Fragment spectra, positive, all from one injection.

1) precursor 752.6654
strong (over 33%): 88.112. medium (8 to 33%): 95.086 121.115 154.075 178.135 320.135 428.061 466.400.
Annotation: Fragments with one fitting formula: 95.086 C7H11+, 88.112 C5H14N+. No formula scored well. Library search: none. RT 1187 s. Collision energy 30.

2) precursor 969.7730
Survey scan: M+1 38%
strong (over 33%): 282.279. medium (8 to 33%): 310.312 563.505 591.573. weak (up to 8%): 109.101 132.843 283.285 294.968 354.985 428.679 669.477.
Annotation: Ion formula probably C63H102NO6+. What was isolated is the M+1 isotope of that ion. RT 1186 s. Collision energy 30.

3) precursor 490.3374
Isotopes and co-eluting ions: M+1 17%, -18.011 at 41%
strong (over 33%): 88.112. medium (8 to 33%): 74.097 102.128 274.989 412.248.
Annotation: Ranked ion formulas (unconfirmed): C25H48NO8+ (73% of fragment height). If C25H48NO8+: fragments: 102.128 C6H16N+, 88.112 C5H14N+, 74.097 C4H12N+. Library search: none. RT 1185 s. Collision energy 30.

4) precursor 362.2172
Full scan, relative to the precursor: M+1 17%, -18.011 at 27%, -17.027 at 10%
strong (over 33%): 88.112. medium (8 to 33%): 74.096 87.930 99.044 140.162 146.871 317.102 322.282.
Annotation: Ion formula probably C17H32NO7+. A better scan would help confirm this. RT 1186 s. Collision energy 30.
Ranked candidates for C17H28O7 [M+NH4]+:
0.19 [6-oxo-6-(2-prop-2-enoyloxyethoxy)hexyl] 6-hydroxyhexanoate, C=CC(=O)OCCOC(=O)CCCCCOC(=O)CCCCCO
0.81 not listed
Annotated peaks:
74.096 C4H12N+
88.112 C5H14N+
99.044 C5H7O2+

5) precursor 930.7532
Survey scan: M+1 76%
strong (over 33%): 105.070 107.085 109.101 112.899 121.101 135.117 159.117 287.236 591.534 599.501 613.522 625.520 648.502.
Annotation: Ion formula probably C60H100NO6+. Class: Glycerolipids. A better scan would help confirm this. RT 1185 s. Collision energy 30.
Annotated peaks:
105.070 C8H9+
107.085 C8H11+
109.101 C8H13+
121.101 C9H13+
135.117 C10H15+
159.117 C12H15+
287.236 C20H31O+
591.534 C38H71O4+
599.501 C39H67O4+
625.520 C44H67NO+•

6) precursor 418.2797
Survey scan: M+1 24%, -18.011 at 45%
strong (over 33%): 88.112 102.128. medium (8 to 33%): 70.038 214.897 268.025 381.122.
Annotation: Ion formula probably C21H40NO7+. A better scan would help confirm this. RT 1187 s. Collision energy 30.
Annotated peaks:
88.112 C5H14N+
102.128 C6H16N+

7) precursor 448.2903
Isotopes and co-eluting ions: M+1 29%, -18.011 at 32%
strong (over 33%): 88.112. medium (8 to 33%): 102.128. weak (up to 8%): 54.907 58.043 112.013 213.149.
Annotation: Fragments with one fitting formula: 102.128 C6H16N+, 88.112 C5H14N+. Ranked ion formulas (unconfirmed): C22H42NO8+ (61% of fragment height). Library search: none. RT 1186 s. Collision energy 30.

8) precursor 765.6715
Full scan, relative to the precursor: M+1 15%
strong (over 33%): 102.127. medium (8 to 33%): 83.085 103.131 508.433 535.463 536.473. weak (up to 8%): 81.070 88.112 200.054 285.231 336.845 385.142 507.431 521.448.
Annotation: Ion formula probably C46H89N2O6+. Another ion of the same compound would help confirm this. RT 1187 s. Collision energy 30.
Annotated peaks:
81.070 C6H9+
83.085 C6H11+
88.112 C5H14N+
102.127 C6H16N+
285.231 C19H29N2+

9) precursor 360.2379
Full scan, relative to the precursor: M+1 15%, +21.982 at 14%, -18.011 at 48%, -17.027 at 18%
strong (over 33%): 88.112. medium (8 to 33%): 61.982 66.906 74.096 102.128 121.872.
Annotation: Ion formula probably C18H34NO6+. RT 1185 s. Collision energy 30.
Annotated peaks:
74.096 C4H12N+
88.112 C5H14N+
102.128 C6H16N+

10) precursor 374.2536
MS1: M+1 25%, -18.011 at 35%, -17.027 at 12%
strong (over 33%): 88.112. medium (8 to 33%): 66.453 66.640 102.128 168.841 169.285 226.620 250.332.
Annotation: Ion formula probably C19H36NO6+. A better scan would help confirm this. RT 1186 s. Collision energy 30.
Annotated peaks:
88.112 C5H14N+
102.128 C6H16N+

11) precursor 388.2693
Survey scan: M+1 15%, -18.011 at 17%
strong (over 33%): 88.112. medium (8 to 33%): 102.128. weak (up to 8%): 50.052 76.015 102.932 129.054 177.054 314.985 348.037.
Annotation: Ion formula probably C20H38NO6+. RT 1187 s. Collision energy 30.
Annotated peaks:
88.112 C5H14N+
102.128 C6H16N+
129.054 C6H9O3+
177.054 C10H9O3+

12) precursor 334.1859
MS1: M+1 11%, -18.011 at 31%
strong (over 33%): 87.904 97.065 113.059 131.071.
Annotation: Ion formula probably C15H28NO7+. A better scan would help confirm this. RT 1187 s. Collision energy 30.
Annotated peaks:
97.065 C6H9O+
113.059 C6H9O2+
131.071 C6H11O3+

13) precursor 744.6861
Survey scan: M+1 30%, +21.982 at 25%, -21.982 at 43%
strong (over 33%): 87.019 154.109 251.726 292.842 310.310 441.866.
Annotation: Ion formula probably C48H90NO4+. A better scan would help confirm this. Much of the strong signal is not assigned to this ion. RT 1185 s. Collision energy 30.

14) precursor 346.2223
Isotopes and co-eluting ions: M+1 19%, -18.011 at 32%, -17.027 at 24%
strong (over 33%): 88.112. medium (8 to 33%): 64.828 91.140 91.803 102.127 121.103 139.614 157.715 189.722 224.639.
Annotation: Ion formula probably C17H32NO6+. A better scan would help confirm this. Much of the strong signal is not assigned to this ion. RT 1187 s. Collision energy 30.

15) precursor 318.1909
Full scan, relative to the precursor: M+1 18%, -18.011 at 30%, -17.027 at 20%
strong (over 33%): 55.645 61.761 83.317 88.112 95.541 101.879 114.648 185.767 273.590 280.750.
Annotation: Composition C15H28NO6+; not identified further. A better scan would help confirm this. Much of the strong signal is not assigned to this ion. RT 1185 s. Collision energy 30.

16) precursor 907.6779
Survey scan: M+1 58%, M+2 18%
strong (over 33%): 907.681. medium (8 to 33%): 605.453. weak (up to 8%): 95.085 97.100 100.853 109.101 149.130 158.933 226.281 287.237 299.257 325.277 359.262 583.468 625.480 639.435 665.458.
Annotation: Ion formula probably C58H92NaO6+. RT 1187 s. Collision energy 30.
Annotated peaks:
95.085 C7H11+
97.100 C7H13+
109.101 C8H13+
287.237 C20H31O+
299.257 C18H35O3+
583.468 C36H64NaO4+
605.453 C38H62NaO4+
907.681 C58H92NaO6+ (precursor)

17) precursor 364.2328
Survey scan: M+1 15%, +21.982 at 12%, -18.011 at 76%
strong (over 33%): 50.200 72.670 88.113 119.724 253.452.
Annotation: Ion formula probably C17H34NO7+. Another ion of the same compound would help confirm this. Much of the strong signal is not assigned to this ion. RT 1187 s. Collision energy 30.

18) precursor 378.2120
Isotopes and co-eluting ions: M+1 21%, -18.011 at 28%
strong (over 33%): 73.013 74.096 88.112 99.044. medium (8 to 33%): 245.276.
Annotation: Ion formula probably C17H32NO8+. A better scan would help confirm this. RT 1186 s. Collision energy 30.
Annotated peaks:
74.096 C4H12N+
88.112 C5H14N+
99.044 C5H7O2+

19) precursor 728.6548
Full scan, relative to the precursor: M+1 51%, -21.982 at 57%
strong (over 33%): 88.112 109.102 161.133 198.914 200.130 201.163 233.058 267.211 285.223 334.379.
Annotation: Ion formula probably C47H86NO4+. A better scan would help confirm this. RT 1187 s. Collision energy 30.
Annotated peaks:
109.102 C8H13+
161.133 C12H17+
201.163 C15H21+
267.211 C20H27+

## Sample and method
Mass spectrometer: Thermo Orbitrap ID-X Tribrid
Sample: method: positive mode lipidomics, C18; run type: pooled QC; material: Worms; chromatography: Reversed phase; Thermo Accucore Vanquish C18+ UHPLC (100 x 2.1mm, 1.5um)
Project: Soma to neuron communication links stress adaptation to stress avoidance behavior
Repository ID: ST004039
